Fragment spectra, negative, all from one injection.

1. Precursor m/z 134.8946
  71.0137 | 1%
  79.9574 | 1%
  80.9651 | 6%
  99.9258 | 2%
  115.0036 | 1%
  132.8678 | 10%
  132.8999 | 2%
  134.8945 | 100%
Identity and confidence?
Likely inorganic or metal-containing ion. tR 45 s. Energy setting: 30.

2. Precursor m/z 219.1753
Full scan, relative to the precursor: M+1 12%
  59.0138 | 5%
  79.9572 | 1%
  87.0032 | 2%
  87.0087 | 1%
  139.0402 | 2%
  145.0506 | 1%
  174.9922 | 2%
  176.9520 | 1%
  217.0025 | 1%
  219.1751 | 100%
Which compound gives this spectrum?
Ion formula probably C15H23O-. tR 46 s. Energy setting: 30.

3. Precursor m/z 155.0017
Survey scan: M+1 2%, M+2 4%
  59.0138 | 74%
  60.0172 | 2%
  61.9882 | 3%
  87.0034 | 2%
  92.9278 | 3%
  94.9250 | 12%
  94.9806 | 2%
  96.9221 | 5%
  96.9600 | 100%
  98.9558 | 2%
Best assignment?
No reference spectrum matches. Candidate ion formulas, none certain: C3H7O5S- (62% of fragment height). The first would be C3H8O5S as [M-H]-. Under C3H7O5S-: peaks explained: 96.9600 HO4S-, 59.0138 C2H3O2-. tR 45 s. Energy setting: 30.

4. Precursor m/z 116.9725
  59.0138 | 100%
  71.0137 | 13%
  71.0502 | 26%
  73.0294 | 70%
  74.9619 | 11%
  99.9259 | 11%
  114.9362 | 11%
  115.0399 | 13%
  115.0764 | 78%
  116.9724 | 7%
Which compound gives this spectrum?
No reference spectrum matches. No formula scored well. Losses from the precursor: C2H2O to 74.9619. tR 45 s. Energy setting: 30.

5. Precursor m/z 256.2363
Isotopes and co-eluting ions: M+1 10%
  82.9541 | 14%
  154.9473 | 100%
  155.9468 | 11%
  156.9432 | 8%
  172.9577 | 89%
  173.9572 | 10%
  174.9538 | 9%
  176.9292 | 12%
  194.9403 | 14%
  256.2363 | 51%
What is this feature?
Likely inorganic or metal-containing ion. tR 43 s. Energy setting: 30.

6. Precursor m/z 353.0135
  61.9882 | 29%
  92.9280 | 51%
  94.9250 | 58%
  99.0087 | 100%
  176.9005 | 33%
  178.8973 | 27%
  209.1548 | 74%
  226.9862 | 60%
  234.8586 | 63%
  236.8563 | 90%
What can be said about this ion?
Likely inorganic or metal-containing ion. This scan alone may not settle the call. tR 46 s. Energy setting: 30.

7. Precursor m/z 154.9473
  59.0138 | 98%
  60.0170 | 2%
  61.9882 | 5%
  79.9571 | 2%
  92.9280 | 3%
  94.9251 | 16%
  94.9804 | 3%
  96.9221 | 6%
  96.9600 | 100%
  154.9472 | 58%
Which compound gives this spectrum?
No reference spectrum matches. No formula scored well. The spectrum may be mixed. tR 45 s. Energy setting: 30.

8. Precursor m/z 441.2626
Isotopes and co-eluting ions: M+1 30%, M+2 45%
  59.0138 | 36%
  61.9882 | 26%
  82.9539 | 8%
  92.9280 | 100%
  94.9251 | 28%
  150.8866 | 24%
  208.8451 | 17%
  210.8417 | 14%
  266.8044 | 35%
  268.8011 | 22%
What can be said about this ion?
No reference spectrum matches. No formula scored well. Low-mass fragments fit 59.0138 C2H3O2-. tR 46 s. Energy setting: 30.

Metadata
Organism or sample type: Homo sapiens
Instrument: Thermo Q Exactive Orbitrap
Run details: treatment: ayahuasca; clinical group: treatment-resistant depression; material: blood serum; chromatography: Reversed phase; ACQUITY UPLC BEH C18 (50 x 2.1 mm, 1.7 µm)
Study: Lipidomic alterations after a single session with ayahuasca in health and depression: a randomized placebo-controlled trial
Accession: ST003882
